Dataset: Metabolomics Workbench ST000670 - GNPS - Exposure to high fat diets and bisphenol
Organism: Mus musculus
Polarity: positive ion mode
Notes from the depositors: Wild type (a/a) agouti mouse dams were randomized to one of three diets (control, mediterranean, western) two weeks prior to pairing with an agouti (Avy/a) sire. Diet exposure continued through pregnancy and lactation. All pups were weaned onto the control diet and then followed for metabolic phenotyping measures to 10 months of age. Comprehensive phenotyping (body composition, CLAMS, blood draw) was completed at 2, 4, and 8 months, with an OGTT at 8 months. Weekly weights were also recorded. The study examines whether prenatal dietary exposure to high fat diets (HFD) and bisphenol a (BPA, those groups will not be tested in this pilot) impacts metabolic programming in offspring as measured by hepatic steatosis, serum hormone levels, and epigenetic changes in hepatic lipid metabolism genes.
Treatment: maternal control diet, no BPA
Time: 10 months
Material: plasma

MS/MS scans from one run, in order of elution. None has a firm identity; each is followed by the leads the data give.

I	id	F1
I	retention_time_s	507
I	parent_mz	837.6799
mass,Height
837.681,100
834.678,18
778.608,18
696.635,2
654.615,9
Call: C47H95N2NaO6P+; most likely C47H95N2O6P as [M+Na]+. No structure assigned.
Fragment ions: m/z 696.635 C46H82NO3+; m/z 778.608 C44H86NNaO6P+ (C3H9N lost); m/z 837.681 C47H95N2NaO6P+ (precursor)

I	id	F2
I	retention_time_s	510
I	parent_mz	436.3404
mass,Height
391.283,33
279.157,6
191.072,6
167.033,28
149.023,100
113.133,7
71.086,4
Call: C26H46NO4+; most likely C26H42O4 as [M+NH4]+. No structure assigned. Class: Benzene and substituted derivatives. This scan alone may not settle the call.
Fragment ions: m/z 113.133 C8H17+; m/z 149.023 C8H5O3+; m/z 167.033 C8H7O4+; m/z 191.072 C11H11O3+; m/z 391.283 C24H39O4+ (C2H7N lost)

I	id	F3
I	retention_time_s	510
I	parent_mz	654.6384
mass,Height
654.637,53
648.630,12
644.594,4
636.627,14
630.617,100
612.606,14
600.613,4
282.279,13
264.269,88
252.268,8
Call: Tentative composition C41H84NO4+. Class: Sphingolipids.
Fragment ions: m/z 252.268 C17H34N+; m/z 264.269 C18H34N+; m/z 282.279 C18H36NO+; m/z 636.627 C41H82NO3+ (H2O lost); m/z 654.637 C41H84NO4+ (precursor)

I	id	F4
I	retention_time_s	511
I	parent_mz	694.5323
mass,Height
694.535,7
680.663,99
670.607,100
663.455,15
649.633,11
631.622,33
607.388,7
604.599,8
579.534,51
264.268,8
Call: Tentative composition C37H77NO8P+. Some main peaks are unassigned, so the spectrum may be mixed.

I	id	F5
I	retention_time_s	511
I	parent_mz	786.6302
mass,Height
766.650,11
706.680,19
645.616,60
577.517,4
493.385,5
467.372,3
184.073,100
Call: Tentative composition C45H89NO7P+. This scan alone may not settle the call.
Fragment ions: m/z 184.073 C5H15NO4P+; m/z 645.616 C43H81O3+

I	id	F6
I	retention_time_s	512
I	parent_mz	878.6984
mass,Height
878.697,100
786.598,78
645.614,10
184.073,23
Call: Tentative composition C52H97NO7P+. This scan alone may not settle the call.

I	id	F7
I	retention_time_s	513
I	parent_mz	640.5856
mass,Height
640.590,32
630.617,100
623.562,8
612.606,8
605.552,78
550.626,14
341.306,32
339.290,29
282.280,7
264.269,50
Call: Ion formula C39H78NO5+; adduct and structure open. Class: Glycerolipids.
Fragment ions: m/z 264.269 C18H34N+; m/z 282.280 C18H36NO+; m/z 339.290 C21H39O3+; m/z 341.306 C21H41O3+; m/z 605.552 C39H73O4+ (H2O + NH3 lost); m/z 623.562 C39H75O5+ (NH3 lost); m/z 640.590 C39H78NO5+ (precursor)

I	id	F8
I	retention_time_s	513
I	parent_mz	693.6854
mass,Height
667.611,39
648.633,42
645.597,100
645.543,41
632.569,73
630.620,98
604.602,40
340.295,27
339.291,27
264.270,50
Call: Likely inorganic or metal-containing ion. This scan alone may not settle the call.

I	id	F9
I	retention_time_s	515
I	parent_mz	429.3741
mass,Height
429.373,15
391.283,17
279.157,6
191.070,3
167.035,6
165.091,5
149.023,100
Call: Tentative composition C29H49O2+. This scan alone may not settle the call. Some main peaks are unassigned, so the spectrum may be mixed.

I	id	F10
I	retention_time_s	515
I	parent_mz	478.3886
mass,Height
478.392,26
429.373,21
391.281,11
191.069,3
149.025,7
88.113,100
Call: Tentative composition C29H52NO4+. This scan alone may not settle the call.
Fragment ions: m/z 88.113 C5H14N+; m/z 478.392 C29H52NO4+ (precursor)

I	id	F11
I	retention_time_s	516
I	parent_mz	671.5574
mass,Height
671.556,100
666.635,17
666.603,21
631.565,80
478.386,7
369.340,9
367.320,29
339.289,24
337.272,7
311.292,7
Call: Tentative composition C41H76NaO5+.

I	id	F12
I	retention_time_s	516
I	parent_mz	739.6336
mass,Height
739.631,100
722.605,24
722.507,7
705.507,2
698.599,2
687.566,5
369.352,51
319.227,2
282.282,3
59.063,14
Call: Tentative composition C47H83N2O4+. Another ion of the same compound would help confirm this.
Fragment ions: m/z 319.227 C20H31O3+; m/z 369.352 C27H45+; m/z 722.605 C47H80NO4+ (NH3 lost); m/z 739.631 C47H83N2O4+ (precursor)

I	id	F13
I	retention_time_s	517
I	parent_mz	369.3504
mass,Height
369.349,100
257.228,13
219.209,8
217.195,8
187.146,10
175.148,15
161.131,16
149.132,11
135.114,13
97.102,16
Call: Tentative composition C27H45+. Possibly formed in the source.
Fragment ions: m/z 97.102 C7H13+; m/z 149.132 C11H17+; m/z 175.148 C13H19+; m/z 217.195 C16H25+; m/z 219.209 C16H27+; m/z 257.228 C19H29+; m/z 369.349 C27H45+ (precursor)

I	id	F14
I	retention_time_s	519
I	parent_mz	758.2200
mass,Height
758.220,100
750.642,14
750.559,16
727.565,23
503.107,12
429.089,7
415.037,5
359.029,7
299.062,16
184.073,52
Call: Likely siloxane background ion. This scan alone may not settle the call.

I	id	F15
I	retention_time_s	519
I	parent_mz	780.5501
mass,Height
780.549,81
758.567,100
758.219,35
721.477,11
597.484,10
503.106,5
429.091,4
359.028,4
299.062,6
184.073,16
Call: Ion formula C42H80NNaO8P+; adduct and structure open. Another ion of the same compound would help confirm this. Some main peaks are unassigned, so the spectrum may be mixed.

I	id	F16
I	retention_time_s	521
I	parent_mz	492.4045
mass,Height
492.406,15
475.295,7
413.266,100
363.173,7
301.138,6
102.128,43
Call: Tentative composition C30H54NO4+. This scan alone may not settle the call. Some main peaks are unassigned, so the spectrum may be mixed.

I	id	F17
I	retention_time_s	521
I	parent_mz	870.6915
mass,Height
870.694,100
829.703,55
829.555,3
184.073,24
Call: Tentative composition C50H97NO8P+.

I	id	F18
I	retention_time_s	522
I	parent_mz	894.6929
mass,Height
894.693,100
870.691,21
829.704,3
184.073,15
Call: Tentative composition C52H97NO8P+.

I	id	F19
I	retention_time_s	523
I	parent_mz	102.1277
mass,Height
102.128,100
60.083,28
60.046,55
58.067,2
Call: Tentative composition C6H16N+.

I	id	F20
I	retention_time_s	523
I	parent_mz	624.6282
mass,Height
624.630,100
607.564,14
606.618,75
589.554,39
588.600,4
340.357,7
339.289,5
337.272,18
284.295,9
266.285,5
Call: A weak lead: Cer 40:0;O2, C40H81NO3, [M+H]+.
Fragment ions: m/z 266.285 C18H36N+; m/z 284.295 C18H38NO+; m/z 339.289 C21H39O3+; m/z 340.357 C22H46NO+; m/z 606.618 C40H80NO2+ (H2O lost); m/z 624.630 C40H82NO3+ (precursor)

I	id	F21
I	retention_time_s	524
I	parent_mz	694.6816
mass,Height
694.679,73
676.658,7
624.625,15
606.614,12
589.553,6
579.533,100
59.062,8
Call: Likely inorganic or metal-containing ion.

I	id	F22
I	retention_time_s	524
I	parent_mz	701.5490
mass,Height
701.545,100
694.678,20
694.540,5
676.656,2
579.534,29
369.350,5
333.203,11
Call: Tentative composition C45H74NaO4+. Another ion of the same compound would help confirm this.

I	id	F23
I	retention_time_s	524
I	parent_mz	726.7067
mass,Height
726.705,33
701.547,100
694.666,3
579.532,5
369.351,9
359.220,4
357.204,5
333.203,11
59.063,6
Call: Tentative composition C49H92NO2+. This scan alone may not settle the call.

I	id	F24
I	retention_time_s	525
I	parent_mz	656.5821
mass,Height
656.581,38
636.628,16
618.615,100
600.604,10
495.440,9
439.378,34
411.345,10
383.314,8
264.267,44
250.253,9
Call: Ion formula C39H78NO6+; adduct and structure open. Some main peaks are unassigned, so the spectrum may be mixed.

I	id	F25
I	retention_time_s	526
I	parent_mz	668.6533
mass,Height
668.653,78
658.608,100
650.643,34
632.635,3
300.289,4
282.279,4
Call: Ion formula C42H86NO4+; adduct and structure open.

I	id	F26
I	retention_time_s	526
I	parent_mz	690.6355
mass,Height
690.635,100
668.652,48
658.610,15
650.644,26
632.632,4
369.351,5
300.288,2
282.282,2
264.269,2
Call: Ion formula C42H85NNaO4+; adduct and structure open. Another ion of the same compound would help confirm this.

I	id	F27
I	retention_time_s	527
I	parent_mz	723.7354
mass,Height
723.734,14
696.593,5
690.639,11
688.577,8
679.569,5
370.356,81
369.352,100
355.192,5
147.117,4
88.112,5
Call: By mass alone: 88.112 C5H14N+. Candidate ion formulas, none certain: C46H95N2O3+, score 0.33. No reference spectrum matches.

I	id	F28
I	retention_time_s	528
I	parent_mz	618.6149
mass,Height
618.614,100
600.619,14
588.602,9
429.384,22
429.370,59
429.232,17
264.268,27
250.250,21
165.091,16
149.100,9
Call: Tentative composition C41H80NO2+.

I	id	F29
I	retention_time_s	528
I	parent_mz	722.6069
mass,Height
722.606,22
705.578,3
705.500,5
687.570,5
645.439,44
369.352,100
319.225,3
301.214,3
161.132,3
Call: Probably CE 20:4;O2, C47H76O4, as [M+NH4]+.
Fragment ions: m/z 369.352 C27H45+; m/z 687.570 C47H75O3+ (H2O + NH3 lost); m/z 722.606 C47H80NO4+ (precursor)

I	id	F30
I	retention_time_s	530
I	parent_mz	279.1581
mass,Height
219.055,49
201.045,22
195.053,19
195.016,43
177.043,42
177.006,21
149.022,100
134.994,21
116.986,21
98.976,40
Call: Ion formula C16H23O4+; adduct and structure open. Some main peaks are unassigned, so the spectrum may be mixed.

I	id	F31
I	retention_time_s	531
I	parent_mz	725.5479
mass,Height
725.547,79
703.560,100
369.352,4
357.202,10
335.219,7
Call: Tentative composition C47H74NaO4+. This scan alone may not settle the call.

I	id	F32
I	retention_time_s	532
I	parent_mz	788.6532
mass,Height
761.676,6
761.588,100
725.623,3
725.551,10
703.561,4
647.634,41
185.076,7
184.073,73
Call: Ion formula C45H91NO7P+; adduct and structure open. Class: Glycerophospholipids.
Fragment ions: m/z 184.073 C5H15NO4P+; m/z 647.634 C43H83O3+; m/z 703.561 C40H80O7P+ (C5H11N lost)

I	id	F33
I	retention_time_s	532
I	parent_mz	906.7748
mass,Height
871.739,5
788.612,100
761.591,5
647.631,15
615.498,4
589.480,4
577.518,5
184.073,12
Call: Ion formula C55H104NO8+; adduct and structure open. This scan alone may not settle the call. Some main peaks are unassigned, so the spectrum may be mixed.

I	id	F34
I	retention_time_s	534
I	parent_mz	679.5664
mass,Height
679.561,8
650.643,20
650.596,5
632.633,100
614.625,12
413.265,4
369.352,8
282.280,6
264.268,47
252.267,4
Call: Ion formula C45H75O4+; adduct and structure open. This scan alone may not settle the call. Some main peaks are unassigned, so the spectrum may be mixed.
